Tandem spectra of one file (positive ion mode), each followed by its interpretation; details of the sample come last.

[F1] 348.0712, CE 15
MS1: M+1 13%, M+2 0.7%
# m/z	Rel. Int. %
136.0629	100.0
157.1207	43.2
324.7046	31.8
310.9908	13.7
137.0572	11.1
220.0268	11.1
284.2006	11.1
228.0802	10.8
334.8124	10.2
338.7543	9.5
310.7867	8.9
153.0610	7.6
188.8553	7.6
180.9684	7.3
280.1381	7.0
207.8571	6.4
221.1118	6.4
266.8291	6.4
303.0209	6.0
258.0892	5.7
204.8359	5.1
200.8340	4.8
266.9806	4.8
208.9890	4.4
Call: Best ion formula, uncertain: C10H15N5O7P+. This scan alone may not settle the call. Estimated probability 0.70. RT = 7.1 min

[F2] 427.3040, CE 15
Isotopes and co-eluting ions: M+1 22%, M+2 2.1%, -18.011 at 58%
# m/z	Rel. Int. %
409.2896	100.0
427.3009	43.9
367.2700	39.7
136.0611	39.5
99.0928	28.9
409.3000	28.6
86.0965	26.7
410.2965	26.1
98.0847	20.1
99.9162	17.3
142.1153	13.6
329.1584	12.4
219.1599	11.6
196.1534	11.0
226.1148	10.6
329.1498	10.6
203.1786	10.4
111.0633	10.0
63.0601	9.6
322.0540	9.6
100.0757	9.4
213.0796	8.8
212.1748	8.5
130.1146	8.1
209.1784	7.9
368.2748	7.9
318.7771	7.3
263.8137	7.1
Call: Tentatively leupeptin, CC(=O)NC(CC(C)C)C(=O)NC(CC(C)C)C(=O)NC(C=O)CCCNC(=N)N or a related isomer (C20H38N6O4, [M+H]+). Estimated probability 0.57. RT = 7.3 min.
Peak assignments: m/z 86.0965 C5H12N+; m/z 99.0928 C5H11N2+; m/z 100.0757 C5H10NO+; m/z 196.1534 C9H18N5+; m/z 203.1786 C15H23+; m/z 212.1748 C11H22N3O+; m/z 367.2700 C19H35N4O3+ (loss of CH4N2O); m/z 409.2896 C20H37N6O3+ (loss of H2O); m/z 427.3009 C20H39N6O4+ (precursor)
Possible structures for C20H38N6O4 [M+H]+ (probability): leupeptin, CC(=O)NC(CC(C)C)C(=O)NC(CC(C)C)C(=O)NC(C=O)CCCNC(=N)N: 0.57; CCCCC(NC(C)=O)C(=O)NC(CCCC)C(=O)NC(C=O)CCCNC(=N)N: 0.12; Acetyl-leucyl-isoleucyl-argininal, CCC(C)C(NC(=O)C(CC(C)C)NC(C)=O)C(=O)NC(C=O)CCCNC(=N)N: 0.09; other: 0.22

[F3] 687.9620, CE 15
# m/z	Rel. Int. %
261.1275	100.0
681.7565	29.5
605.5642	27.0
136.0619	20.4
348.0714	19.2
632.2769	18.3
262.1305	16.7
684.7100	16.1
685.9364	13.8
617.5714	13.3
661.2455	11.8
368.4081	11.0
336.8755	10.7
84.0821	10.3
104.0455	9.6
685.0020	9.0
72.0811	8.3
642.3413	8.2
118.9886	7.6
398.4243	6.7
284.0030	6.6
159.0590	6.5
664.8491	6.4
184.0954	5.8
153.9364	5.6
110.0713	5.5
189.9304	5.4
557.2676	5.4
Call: Unassigned. The spectrum may be mixed. RT = 7.4 min

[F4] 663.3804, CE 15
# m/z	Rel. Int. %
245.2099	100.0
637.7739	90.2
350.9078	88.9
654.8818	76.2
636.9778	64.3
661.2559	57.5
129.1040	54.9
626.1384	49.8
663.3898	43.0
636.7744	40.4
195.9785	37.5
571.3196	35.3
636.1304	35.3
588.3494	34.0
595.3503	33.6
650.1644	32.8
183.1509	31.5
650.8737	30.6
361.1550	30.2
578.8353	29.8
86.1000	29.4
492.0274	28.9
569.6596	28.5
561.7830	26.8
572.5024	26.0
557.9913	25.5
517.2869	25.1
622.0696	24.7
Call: Losses from the precursor: C2H5NO2 to 588.3494. The spectrum may be mixed. RT = 7.4 min

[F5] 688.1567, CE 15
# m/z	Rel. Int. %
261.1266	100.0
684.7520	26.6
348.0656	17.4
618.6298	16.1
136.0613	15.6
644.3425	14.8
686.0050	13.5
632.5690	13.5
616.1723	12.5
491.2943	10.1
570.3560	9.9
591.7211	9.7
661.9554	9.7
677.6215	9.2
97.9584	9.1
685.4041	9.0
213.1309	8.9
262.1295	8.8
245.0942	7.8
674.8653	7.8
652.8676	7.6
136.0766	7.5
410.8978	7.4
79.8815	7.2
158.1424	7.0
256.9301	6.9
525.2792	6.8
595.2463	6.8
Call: [M+H]+ of C21H35N7O13P2S; best candidate, uncertain: 3'-Dephosphocoenzyme A, CC(C)(COP(=O)(O)OP(=O)(O)OCC1OC(n2cnc3c(N)ncnc32)C(O)C1O)C(O)C(=O)NCCC(=O)NCCS. Estimated probability 0.62. The spectrum may be mixed. RT = 7.5 min.
Peak assignments: m/z 136.0766 C8H10NO+
Possible structures for C21H35N7O13P2S [M+H]+ (probability): 3'-Dephosphocoenzyme A, CC(C)(COP(=O)(O)OP(=O)(O)OCC1OC(n2cnc3c(N)ncnc32)C(O)C1O)C(O)C(=O)NCCC(=O)NCCS: 0.62; other: 0.38

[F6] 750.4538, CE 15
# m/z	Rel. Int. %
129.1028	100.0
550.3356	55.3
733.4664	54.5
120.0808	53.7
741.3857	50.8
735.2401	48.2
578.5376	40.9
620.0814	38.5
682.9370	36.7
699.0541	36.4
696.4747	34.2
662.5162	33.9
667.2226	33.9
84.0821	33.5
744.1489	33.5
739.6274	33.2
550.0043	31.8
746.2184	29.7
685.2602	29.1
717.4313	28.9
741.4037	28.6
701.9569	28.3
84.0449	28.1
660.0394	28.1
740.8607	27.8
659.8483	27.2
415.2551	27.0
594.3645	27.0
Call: Unassigned. The spectrum may be mixed. RT = 7.5 min

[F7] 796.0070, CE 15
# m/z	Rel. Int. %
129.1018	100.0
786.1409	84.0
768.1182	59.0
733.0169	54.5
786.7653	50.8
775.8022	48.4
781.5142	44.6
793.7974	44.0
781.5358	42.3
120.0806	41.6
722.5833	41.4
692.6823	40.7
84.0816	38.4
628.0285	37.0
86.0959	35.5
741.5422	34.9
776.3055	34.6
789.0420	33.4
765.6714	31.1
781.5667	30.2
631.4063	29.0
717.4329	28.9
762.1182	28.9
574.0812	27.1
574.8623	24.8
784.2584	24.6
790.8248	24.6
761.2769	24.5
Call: Unassigned. The spectrum may be mixed. RT = 7.5 min

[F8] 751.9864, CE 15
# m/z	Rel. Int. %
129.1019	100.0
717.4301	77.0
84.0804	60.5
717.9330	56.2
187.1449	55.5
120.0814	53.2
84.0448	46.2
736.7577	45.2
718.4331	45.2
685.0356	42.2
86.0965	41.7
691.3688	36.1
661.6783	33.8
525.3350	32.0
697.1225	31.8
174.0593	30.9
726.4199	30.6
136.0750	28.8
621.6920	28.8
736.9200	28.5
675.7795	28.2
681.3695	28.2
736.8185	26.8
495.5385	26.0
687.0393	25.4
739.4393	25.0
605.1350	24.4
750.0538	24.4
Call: Unknown. The spectrum may be mixed. RT = 7.6 min

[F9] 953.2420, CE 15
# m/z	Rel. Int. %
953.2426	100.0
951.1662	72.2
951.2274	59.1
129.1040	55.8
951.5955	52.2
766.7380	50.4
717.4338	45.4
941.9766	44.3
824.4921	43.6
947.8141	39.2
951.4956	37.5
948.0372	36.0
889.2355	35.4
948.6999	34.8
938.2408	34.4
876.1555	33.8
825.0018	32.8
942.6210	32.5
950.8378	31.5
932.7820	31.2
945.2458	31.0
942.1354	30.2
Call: Likely multiply charged ion. Another ion of the same compound would help confirm this. Estimated probability 0.90. The spectrum may be mixed. RT = 7.6 min

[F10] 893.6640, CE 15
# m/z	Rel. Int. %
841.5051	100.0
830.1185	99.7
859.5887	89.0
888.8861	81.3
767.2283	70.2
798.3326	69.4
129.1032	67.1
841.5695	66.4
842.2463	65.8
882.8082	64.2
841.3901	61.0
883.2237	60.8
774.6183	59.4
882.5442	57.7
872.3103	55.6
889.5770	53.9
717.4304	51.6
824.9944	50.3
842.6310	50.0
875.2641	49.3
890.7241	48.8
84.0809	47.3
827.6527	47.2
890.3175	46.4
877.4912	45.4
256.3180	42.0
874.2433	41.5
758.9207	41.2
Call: Likely multiply charged ion. Another ion of the same compound would help confirm this. Estimated probability 0.90. The spectrum may be mixed. RT = 7.6 min

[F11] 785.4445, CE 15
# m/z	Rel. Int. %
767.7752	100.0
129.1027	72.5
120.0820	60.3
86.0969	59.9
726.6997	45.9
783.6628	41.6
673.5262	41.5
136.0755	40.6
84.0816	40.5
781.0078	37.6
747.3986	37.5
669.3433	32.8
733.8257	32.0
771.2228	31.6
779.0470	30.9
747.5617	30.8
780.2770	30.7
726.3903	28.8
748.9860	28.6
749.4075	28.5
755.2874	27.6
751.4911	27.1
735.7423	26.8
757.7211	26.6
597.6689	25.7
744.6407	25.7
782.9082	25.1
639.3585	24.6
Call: Unassigned. The spectrum may be mixed. RT = 7.8 min

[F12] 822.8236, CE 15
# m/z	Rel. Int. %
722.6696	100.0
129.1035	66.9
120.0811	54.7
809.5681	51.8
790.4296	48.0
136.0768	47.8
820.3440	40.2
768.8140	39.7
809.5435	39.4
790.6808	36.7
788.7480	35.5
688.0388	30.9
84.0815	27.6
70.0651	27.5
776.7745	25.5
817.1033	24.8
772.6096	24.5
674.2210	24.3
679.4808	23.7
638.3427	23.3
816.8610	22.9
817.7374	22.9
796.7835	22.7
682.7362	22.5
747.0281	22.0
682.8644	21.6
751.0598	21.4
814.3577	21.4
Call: Unassigned. The spectrum may be mixed. RT = 7.8 min

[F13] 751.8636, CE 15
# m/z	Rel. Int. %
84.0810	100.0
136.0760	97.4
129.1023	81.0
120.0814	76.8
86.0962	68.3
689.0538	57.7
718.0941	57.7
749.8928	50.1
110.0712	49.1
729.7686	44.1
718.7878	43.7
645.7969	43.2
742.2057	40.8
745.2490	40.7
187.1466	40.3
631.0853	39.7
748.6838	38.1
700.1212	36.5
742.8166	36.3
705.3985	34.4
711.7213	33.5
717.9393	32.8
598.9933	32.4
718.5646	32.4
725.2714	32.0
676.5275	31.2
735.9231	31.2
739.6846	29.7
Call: Unassigned. The spectrum may be mixed. RT = 7.8 min

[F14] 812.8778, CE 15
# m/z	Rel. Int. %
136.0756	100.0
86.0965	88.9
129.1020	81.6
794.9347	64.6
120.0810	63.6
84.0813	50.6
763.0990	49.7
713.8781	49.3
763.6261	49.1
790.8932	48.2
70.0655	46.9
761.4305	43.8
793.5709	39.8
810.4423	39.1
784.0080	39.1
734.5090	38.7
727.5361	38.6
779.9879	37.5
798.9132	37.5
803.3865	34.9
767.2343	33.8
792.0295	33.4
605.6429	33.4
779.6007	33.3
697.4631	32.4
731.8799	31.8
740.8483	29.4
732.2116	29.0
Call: Unknown. The spectrum may be mixed. RT = 8.0 min

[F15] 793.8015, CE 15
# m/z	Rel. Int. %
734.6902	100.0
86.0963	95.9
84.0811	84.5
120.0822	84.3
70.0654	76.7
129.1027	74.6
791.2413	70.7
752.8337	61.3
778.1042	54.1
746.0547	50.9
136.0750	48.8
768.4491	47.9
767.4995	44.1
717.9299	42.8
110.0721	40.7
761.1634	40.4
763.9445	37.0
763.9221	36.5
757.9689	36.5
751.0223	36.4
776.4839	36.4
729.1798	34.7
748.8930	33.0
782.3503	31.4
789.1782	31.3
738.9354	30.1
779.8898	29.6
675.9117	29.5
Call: Unknown. The spectrum may be mixed. RT = 8.0 min

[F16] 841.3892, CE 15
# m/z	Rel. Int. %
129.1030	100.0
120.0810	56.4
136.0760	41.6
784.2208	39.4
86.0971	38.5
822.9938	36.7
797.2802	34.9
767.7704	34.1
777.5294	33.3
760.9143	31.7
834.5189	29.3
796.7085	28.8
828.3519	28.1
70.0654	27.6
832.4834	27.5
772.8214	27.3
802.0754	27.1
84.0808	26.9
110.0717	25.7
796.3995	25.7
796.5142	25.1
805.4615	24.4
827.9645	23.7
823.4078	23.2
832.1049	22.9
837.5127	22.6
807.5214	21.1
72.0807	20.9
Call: No confident match or formula. The spectrum may be mixed. RT = 8.0 min

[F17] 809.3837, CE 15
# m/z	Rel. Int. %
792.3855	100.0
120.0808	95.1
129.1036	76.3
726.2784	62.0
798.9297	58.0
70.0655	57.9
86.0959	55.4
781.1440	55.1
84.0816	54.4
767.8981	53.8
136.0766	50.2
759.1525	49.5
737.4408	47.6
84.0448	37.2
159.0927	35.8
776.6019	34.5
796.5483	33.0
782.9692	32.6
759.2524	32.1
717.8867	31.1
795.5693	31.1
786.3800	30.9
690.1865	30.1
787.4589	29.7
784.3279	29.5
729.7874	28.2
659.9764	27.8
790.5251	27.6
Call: Unassigned. The spectrum may be mixed. RT = 8.1 min

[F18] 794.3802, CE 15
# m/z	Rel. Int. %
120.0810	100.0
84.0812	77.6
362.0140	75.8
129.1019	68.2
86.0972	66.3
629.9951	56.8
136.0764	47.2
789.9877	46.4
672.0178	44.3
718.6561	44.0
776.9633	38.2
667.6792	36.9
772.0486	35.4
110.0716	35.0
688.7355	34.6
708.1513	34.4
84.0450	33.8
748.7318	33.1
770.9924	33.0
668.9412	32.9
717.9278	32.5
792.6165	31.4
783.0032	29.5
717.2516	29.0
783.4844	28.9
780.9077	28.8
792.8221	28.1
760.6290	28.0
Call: Unassigned. The spectrum may be mixed. RT = 8.1 min

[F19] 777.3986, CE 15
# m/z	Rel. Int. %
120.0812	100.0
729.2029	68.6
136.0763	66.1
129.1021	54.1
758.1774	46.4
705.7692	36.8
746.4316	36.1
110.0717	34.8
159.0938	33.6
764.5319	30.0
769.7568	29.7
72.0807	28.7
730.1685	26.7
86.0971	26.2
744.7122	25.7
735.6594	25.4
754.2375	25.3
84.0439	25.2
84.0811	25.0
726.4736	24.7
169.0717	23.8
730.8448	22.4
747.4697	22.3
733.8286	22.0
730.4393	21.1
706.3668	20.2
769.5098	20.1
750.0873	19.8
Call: Unknown. The spectrum may be mixed. RT = 8.1 min

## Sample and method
Instrument: Waters SYNAPT G2-S
